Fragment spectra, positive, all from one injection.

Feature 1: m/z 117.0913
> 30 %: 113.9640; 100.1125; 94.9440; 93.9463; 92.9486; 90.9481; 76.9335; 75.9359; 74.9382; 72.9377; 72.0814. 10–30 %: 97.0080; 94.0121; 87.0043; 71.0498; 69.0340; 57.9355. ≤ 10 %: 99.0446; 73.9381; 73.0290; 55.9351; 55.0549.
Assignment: Precursor loses C2H6O to 71.0498. Fragments with one fitting formula: 73.0290 C3H5O2+, 72.0814 C4H10N+, 71.0498 C4H7O+, 55.0549 C4H7+. RT 13 s.

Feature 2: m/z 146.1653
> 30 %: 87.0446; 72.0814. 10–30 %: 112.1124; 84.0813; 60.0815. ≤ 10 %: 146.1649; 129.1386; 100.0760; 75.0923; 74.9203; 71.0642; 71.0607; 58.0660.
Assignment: Assigned ions: 129.1386 C7H17N2+, 72.0814 C4H10N+, 60.0815 C3H10N+, 58.0660 C3H8N+. Likely spermidine, NCCCCNCCCN (C7H19N3, [M+H]+). Class: Organonitrogen compounds. RT 17 s.
Structure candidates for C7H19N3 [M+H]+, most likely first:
  spermidine, NCCCCNCCCN: 0.89
  none of these: 0.11

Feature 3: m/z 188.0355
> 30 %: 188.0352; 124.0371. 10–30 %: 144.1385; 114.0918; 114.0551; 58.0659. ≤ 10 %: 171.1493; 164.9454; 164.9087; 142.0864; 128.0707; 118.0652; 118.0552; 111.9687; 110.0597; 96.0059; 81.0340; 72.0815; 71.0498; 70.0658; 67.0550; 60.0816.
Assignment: Likely Methionine sulfoxide, C[S+]([O-])CCC(N)C(=O)O (C5H11NO3S, [M+Na]+). A better scan would help confirm this. RT 21 s.
Structure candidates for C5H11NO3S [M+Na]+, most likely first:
  Methionine sulfoxide, C[S+]([O-])CCC(N)C(=O)O: 0.77
  none of these: 0.23

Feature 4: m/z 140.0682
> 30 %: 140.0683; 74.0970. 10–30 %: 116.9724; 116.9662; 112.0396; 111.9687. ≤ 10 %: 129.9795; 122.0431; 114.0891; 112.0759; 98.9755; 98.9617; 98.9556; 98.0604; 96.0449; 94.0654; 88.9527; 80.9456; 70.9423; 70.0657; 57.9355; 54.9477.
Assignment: Likely inorganic or metal-containing ion. A better scan would help confirm this. RT 31 s.

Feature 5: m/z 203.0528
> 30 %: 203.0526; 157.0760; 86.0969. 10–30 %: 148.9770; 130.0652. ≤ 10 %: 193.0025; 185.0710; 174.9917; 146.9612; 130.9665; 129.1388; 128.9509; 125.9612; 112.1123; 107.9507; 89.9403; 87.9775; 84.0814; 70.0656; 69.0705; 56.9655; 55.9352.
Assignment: Likely inorganic or metal-containing ion. A better scan would help confirm this. RT 33 s.

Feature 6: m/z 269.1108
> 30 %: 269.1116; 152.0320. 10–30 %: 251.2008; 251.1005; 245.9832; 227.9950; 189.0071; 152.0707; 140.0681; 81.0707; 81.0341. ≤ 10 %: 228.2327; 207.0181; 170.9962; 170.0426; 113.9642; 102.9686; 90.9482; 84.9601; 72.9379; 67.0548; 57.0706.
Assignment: Precursor loses H2O to 251.1005, C5H7NO3 to 140.0681. Tentatively gamma-glutamylvaline, CC(C)C(NC(=O)CCC(N)C(=O)O)C(=O)O (C10H18N2O5, [M+Na]+). Class: Carboxylic acids and derivatives. This ion alone may not settle the call. RT 39 s.

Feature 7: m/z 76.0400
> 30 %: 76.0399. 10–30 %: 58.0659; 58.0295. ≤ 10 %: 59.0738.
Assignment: Precursor loses H2O to 58.0295. Tentative composition C2H6NO2+. RT 45 s.
Structure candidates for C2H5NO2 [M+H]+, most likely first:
  Glycine, NCC(=O)O: 0.18
  2-hydroxyacetamide, NC(=O)CO: 0.10
  2-aminooxiran-2-ol, NC1(O)CO1: 0.05
  3-aminooxiran-2-ol, NC1OC1O: 0.04
  Acetohydroxamic acid, CC(=O)NO: 0.04
  none of these: 0.59

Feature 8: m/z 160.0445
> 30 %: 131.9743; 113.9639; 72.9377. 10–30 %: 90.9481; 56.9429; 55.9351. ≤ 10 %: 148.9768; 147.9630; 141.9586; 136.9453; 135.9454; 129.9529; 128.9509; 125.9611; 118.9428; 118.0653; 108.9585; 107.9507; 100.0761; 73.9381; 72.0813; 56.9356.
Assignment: Likely inorganic or metal-containing ion. RT 58 s.

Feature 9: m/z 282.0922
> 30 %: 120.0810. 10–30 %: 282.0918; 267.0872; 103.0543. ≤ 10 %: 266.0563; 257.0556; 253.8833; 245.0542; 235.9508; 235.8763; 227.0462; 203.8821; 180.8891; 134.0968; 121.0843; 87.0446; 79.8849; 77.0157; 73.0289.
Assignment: Fragments with one fitting formula: 134.0968 C9H12N+, 120.0810 C8H10N+, 103.0543 C8H7+. RT 119 s.

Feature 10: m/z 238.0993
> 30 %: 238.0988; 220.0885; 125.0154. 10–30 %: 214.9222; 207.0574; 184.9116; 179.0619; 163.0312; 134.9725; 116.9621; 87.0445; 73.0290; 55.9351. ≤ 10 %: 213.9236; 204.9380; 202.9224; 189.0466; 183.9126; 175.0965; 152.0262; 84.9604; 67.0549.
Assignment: Precursor loses H2O to 220.0885, CH5N to 207.0574. Tentatively Ketamine, CNC1(c2ccccc2Cl)CCCCC1=O (C13H16ClNO, [M+H]+). This spectrum alone may not be enough to confirm it. RT 185 s.
Structure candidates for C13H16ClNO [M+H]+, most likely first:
  Ketamine, CNC1(c2ccccc2Cl)CCCCC1=O: 0.57
  none of these: 0.43

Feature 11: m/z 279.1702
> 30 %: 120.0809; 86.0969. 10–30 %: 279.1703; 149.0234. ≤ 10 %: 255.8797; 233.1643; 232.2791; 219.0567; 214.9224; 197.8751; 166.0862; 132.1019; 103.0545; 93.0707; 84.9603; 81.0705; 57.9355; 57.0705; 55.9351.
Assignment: Fragment formulas: 166.0862 C9H12NO2+, 149.0234 C8H5O3+, 120.0809 C8H10N+, 86.0969 C5H12N+. [M+H]+ of C15H22N2O3; a weak lead is H-Ile-Phe, CCC(C)C(N)C(=O)NC(Cc1ccccc1)C(=O)O or something close to it. Class: Carboxylic acids and derivatives. RT 192 s.
Structure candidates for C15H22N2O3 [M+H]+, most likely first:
  H-Leu-Phe-OH, CC(C)CC(N)C(=O)NC(Cc1ccccc1)C(=O)O: 0.12
  H-Phe-Leu-OH, CC(C)CC(NC(=O)C(N)Cc1ccccc1)C(=O)O: 0.06
  H-Ile-Phe, CCC(C)C(N)C(=O)NC(Cc1ccccc1)C(=O)O: 0.05
  Phenylalanylisoleucine, CCC(C)C(NC(=O)C(N)Cc1ccccc1)C(=O)O: 0.03
  none of these: 0.74

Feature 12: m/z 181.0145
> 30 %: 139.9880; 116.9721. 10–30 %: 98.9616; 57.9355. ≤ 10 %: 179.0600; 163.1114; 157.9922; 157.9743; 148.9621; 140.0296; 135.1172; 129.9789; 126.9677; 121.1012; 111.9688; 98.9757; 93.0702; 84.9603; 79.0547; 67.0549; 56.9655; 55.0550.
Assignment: Likely inorganic or metal-containing ion. RT 265 s.

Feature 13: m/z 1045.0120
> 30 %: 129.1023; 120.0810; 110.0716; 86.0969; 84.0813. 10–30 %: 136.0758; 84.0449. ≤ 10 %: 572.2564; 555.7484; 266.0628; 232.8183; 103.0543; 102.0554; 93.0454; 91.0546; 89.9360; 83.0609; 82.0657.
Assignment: Fragments with one fitting formula: 120.0810 C8H10N+, 110.0716 C5H8N3+, 86.0969 C5H12N+, 84.0813 C5H10N+, 84.0449 C4H6NO+. RT 265 s.

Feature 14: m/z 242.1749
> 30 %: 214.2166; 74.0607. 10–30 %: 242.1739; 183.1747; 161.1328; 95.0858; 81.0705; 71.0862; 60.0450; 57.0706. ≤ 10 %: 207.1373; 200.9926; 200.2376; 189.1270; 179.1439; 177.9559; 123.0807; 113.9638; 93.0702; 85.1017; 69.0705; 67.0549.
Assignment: Fragments with one fitting formula: 95.0858 C7H11+, 81.0705 C6H9+, 74.0607 C3H8NO+, 60.0450 C2H6NO+, 57.0706 C4H9+. RT 269 s.

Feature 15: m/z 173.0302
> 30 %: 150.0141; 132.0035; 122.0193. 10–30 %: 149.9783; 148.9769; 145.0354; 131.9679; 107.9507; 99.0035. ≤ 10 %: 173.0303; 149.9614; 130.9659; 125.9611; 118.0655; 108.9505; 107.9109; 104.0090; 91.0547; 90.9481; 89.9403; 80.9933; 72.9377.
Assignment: Precursor loses CO to 145.0354. RT 280 s.

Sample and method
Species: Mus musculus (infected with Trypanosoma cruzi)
Acquired on: Q Exactive
Study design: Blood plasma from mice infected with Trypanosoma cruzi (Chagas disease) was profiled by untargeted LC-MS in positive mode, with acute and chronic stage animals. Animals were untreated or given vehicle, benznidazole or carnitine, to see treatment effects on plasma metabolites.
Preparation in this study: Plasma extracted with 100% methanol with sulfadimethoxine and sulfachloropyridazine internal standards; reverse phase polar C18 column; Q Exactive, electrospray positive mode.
Extract: methanol (100%)
Treatment: benznidazole
Latitude and longitude as deposited: 35.19 N, 97.44 W
Health: acute Chagas disease
Method: polar C18, positive mode, Q Exactive
Material: blood plasma
Dataset: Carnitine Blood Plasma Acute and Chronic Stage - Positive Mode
